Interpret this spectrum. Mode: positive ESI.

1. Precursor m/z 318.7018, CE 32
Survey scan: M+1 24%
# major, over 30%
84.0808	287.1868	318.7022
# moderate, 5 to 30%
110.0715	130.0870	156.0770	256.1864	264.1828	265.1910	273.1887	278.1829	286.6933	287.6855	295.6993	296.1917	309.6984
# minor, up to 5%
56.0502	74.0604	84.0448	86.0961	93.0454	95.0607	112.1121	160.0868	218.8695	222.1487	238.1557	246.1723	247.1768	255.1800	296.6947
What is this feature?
By mass alone: 110.0715 C5H8N3+, 84.0808 C5H10N+, 74.0604 C3H8NO+. RT = 4.0 min

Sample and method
Organism or sample type: Homo sapiens
Acquired on: Thermo Q Exactive HF-X Orbitrap
Preparation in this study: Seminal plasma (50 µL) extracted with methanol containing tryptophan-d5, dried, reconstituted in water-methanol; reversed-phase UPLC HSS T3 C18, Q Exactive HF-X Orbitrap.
Birth outcome: Not-live birth
Clinical group: low semen quality
Material: seminal plasma
This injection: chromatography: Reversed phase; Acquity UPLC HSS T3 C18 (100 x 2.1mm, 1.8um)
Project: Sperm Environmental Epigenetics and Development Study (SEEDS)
